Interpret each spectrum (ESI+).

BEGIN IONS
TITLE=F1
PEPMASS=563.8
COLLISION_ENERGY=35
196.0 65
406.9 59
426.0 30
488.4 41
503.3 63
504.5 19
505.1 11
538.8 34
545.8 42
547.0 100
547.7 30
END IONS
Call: Likely inorganic or metal-containing ion. Confidence 0.65. RT = 52.1 min

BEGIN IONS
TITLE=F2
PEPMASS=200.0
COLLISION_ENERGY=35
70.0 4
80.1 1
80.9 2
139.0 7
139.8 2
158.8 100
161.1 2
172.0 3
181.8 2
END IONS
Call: Likely inorganic or metal-containing ion. Confidence 0.65. RT = 52.4 min

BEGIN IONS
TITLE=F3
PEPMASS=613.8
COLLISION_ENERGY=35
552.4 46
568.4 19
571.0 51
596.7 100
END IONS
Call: Likely inorganic or metal-containing ion. Confidence 0.65. RT = 52.9 min

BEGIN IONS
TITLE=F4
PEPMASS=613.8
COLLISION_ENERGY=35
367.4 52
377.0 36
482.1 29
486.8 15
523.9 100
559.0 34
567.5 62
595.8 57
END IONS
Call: Likely inorganic or metal-containing ion. Confidence 0.65. The spectrum may be mixed. RT = 54.5 min

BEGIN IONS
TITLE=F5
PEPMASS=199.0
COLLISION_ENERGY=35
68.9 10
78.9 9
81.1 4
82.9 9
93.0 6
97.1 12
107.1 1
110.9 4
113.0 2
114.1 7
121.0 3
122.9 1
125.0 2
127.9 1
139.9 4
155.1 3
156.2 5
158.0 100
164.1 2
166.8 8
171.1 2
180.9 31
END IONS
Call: Likely inorganic or metal-containing ion. Confidence 0.65. RT = 55.7 min

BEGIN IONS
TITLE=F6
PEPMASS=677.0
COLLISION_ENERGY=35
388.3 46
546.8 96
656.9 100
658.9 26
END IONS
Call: Likely inorganic or metal-containing ion. Confidence 0.65. RT = 55.8 min

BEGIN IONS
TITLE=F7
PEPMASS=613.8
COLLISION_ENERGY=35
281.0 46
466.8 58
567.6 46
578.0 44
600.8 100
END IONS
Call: Likely inorganic or metal-containing ion. Confidence 0.65. The spectrum may be mixed. RT = 60.3 min

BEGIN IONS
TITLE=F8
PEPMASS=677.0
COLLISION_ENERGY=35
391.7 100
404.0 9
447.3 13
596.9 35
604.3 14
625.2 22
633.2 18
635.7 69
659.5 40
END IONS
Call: Likely inorganic or metal-containing ion. Confidence 0.65. RT = 61.0 min

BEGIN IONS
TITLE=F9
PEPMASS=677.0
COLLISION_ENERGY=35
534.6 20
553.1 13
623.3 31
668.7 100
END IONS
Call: Likely inorganic or metal-containing ion. Confidence 0.65. RT = 62.8 min

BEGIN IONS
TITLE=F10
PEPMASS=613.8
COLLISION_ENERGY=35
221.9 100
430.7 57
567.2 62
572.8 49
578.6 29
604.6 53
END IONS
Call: Likely inorganic or metal-containing ion. Confidence 0.65. RT = 66.2 min

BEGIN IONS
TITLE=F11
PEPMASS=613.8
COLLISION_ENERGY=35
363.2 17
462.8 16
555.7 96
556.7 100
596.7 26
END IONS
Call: Likely inorganic or metal-containing ion. Confidence 0.65. RT = 72.5 min

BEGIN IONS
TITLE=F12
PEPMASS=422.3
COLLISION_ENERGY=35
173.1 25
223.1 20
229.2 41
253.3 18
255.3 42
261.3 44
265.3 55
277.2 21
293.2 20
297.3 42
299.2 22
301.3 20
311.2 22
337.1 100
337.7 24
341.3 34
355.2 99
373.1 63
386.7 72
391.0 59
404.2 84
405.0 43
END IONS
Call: Best ion formula, uncertain: C24H40NO5+. The spectrum may be mixed. RT = 74.0 min

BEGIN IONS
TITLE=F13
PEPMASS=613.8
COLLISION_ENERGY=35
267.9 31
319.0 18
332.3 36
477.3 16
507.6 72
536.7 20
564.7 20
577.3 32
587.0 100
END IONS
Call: Likely inorganic or metal-containing ion. Confidence 0.65. The spectrum may be mixed. RT = 75.7 min

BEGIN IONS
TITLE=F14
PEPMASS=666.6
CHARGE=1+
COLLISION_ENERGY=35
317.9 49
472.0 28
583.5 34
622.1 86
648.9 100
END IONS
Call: Likely inorganic or metal-containing ion. Confidence 0.65. RT = 96.0 min

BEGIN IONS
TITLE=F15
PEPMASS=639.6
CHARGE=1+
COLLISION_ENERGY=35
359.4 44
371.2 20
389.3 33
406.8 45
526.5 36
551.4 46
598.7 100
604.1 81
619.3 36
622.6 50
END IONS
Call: Best ion formula, uncertain: C39H75O6+. RT = 96.5 min

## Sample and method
MS platform: LTQ-FT (Thermo Fisher Scientific)
Run details: blank injection
Data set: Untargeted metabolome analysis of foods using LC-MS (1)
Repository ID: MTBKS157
